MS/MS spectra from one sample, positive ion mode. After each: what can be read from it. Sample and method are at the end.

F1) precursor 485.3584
84.081 8 = C5H10N+ tetrahydropyridinium (piperidine type)
102.092 100 = C5H12NO+
103.096 6
123.117 7 = C9H15+
127.088 2
128.107 6 = C7H14NO+
140.070 1
155.083 1
184.169 20 = C11H22NO+ (*C1CC(C)(C)N(CCO)C(C)(C)C1)
185.176 4
202.110 4
302.196 15
303.205 4
485.358 88 = precursor
Call: Likely CC1(C)CC(OC(=O)CCC(=O)OC2CC(C)(C)N(CCO)C(C)(C)C2)CC(C)(C)N1CCO (C26H48N2O6, [M+H]+). Class: Piperidines. Confidence 0.72. It comes off at 1.3 min.
Ranked candidates for C26H48N2O6 [M+H]+: CC1(C)CC(OC(=O)CCC(=O)OC2CC(C)(C)N(CCO)C(C)(C)C2)CC(C)(C)N1CCO: 72%; CCON1C(C)(C)CC(OC(=O)CCC(=O)OC2CC(C)(C)N(OCC)C(C)(C)C2)CC1(C)C: 4%; something else: 24%

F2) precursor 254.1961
87.045 20 = C4H7O2+ loss of C7H21NO3
89.060 100 = C4H9O2+ loss of C7H19NO3
95.050 11
103.040 10
103.076 34 = C5H11O2+ loss of C6H17NO3
123.118 16
133.086 64
151.096 39 = C6H15O4+ loss of C5H13NO
177.112 12
180.105 9
194.089 9
209.138 73 = C9H21O5+ loss of C2H7N
239.149 63
254.197 24 = precursor
Call: C11H28NO5+; most likely C11H24O5 as [M+NH4]+. No structure assigned. Confidence 0.79. It comes off at 1.3 min.

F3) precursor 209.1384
87.045 8
89.060 72 = C4H9O2+ loss of C5H12O3
93.070 7 = C7H9+ loss of C2H12O5
95.050 10 = C6H7O+ loss of C3H14O4
99.046 6
103.076 100 = C5H11O2+ loss of C4H10O3
109.065 11 = C7H9O+ loss of C2H12O4
121.066 7
133.086 24
136.077 7
147.103 7
149.060 15
149.098 9
151.075 18
Call: Tentatively COCCOCCOCCOCCO (C9H20O5, [M+H]+). Confidence 0.54. It comes off at 1.3 min.
Ranked candidates for C9H20O5 [M+H]+: COCCOCCOCCOCCO: 54%; something else: 46%

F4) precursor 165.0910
81.070 3
84.960 20
93.070 4
95.086 8 = C7H11+ loss of C3H2O2
102.971 4
107.086 7 = C8H11+ loss of C2H2O2
109.065 7 = C7H9O+ loss of C3H4O
119.086 4
123.081 100 = C8H11O+ loss of C2H2O
124.084 11
141.979 4
147.080 4
148.112 3
165.091 5 = precursor
Call: C10H13O2+; most likely C10H12O2 as [M+H]+. No structure assigned. Confidence 0.83. It comes off at 1.3 min.

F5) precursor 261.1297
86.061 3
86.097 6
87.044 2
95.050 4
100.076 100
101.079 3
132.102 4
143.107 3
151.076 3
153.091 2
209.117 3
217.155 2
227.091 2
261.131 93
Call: No confident match or formula. It comes off at 1.3 min.

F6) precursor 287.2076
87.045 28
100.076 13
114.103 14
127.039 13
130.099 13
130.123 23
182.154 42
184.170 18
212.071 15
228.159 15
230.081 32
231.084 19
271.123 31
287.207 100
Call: Best ion formula, uncertain: C13H27N4O3+. It comes off at 1.2 min.

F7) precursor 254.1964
87.045 13 = C4H7O2+ loss of C7H21NO3
89.060 100 = C4H9O2+ loss of C7H19NO3
95.050 7
99.046 7
103.076 9 = C5H11O2+ loss of C6H17NO3
114.093 8
123.118 7
133.086 76
151.099 17
177.114 11
209.141 19
237.115 7
239.149 79
254.198 11 = precursor
Call: Best ion formula, uncertain: C11H28NO5+. Confidence 0.62. It comes off at 1.2 min.

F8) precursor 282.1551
87.045 3
88.040 100 = C3H6NO2+ loss of C8H18O5
89.060 96 = C4H9O2+ loss of C7H15NO5
90.064 3
99.045 3
116.034 7 = C4H6NO3+ loss of C7H18O4
133.086 68
134.089 5
151.097 6 = C6H15O4+ loss of C5H9NO3
177.112 11
195.123 7 = C8H19O5+ loss of C3H5NO2
225.110 3
239.149 79 = C10H23O6+ loss of HNCO
240.152 8
Call: Tentatively NC(=O)OCCOCCOCCOCCOCCO (C11H23NO7, [M+H]+). Class: Carboxylic acids and derivatives. Confidence 0.68. It comes off at 1.3 min.
Ranked candidates for C11H23NO7 [M+H]+: NC(=O)OCCOCCOCCOCCOCCO: 68%; something else: 32%

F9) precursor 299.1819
87.045 5 = C4H7O2+
88.040 71 = C3H6NO2+
89.060 76 = C4H9O2+ (*CCOCCO)
100.076 7 = C5H10NO+ loss of C6H17NO6
114.092 5 = C6H12NO+ loss of C5H15NO6
133.086 59
151.097 4 = C6H15O4+ (*OCCOCCOCCO)
177.112 10
195.123 4 = C8H19O5+ (*OCCOCCOCCOCCO)
239.149 100 = C10H23O6+ (*OCCOCCOCCOCCOCCO)
240.152 13
281.142 5
282.156 6 = C11H24NO7+ loss of NH3
283.176 12
Call: Likely NC(=O)OCCOCCOCCOCCOCCO (C11H23NO7, [M+NH4]+). Confidence 0.73. It comes off at 1.3 min.
Ranked candidates for C11H23NO7 [M+NH4]+: NC(=O)OCCOCCOCCOCCOCCO: 73%; something else: 27%

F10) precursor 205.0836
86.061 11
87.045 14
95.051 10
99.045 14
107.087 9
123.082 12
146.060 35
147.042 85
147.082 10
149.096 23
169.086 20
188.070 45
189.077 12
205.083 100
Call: Best ion formula, uncertain: C10H14NaO3+. A better scan would help confirm this. It comes off at 1.3 min.

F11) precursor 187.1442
81.071 11 = C6H9+ loss of C3H10N2O2
83.086 20 = C6H11+ loss of C3H8N2O2
100.112 53 = C6H14N+ loss of C3H5NO2
123.081 17 = C8H11O+ loss of CH8N2O
128.107 24 = C7H14NO+ loss of C2H5NO
141.091 14 = C8H13O2+ loss of CH6N2
142.123 32 = C8H16NO+ loss of CH3NO
145.133 84 = C7H17N2O+ loss of C2H2O
146.060 12
147.117 11
151.075 11
159.149 100 = C8H19N2O+ loss of CO
160.153 12
187.147 24
Call: Tentatively N-(6-formamidohexyl)acetamide, CC(=O)NCCCCCCNC=O (C9H18N2O2, [M+H]+). Confidence 0.61. It comes off at 1.2 min.
Ranked candidates for C9H18N2O2 [M+H]+: N-(6-formamidohexyl)acetamide, CC(=O)NCCCCCCNC=O: 61%; something else: 39%

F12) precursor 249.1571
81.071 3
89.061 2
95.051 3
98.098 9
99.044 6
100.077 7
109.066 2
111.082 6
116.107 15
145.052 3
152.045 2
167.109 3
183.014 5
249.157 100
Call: The ion is C12H22N2NaO2+. A better scan would help confirm this. It comes off at 1.3 min.

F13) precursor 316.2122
84.081 6 = C5H10N+
85.065 4 = C5H9O+
87.045 15 = C4H7O2+
99.044 5 = C5H7O2+
102.092 4 = C5H12NO+
115.039 6 = C5H7O3+
123.117 5 = C9H15+ loss of C7H15NO5
159.065 19 = C7H11O4+ loss of C9H19NO
176.092 22 = C7H14NO4+ loss of C9H16O
214.144 8 = C11H20NO3+ loss of C5H10O2
216.123 85 = C10H18NO4+ loss of C6H12O
217.126 12
300.106 6
316.211 100 = precursor
Call: Tentatively COC(=O)CCC(=O)OCCN1C(C)(C)CC(O)CC1(C)C (C16H29NO5, [M+H]+). Confidence 0.62. It comes off at 1.3 min.
Ranked candidates for C16H29NO5 [M+H]+: COC(=O)CCC(=O)OCCN1C(C)(C)CC(O)CC1(C)C: 62%; C=C(CC(=O)OC)OOCCN1C(C)(C)CC(O)CC1(C)C: 6%; COC(=O)CCC(=O)OCCN1C(C)(C)CCC(O)C1(C)C: 3%; something else: 29%

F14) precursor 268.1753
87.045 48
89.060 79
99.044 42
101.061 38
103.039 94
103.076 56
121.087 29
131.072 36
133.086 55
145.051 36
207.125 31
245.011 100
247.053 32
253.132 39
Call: Best ion formula, uncertain: C11H26NO6+. It comes off at 1.3 min.

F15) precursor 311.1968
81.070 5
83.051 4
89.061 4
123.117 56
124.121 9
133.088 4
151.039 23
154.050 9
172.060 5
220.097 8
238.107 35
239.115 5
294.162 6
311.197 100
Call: Low-mass fragments fit 154.050 C7H8NO3+, 123.117 C9H15+, 81.070 C6H9+. Formula candidates: C16H27N2O4+ (51% of fragment height). It comes off at 1.2 min.

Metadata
Listed for the study as a whole: Homo sapiens, environmental samples
Acquired on: Orbitrap (Q-Exactive)
Preparation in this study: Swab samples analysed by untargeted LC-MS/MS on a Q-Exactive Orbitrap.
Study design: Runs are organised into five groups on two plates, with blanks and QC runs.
Material: swab
MassIVE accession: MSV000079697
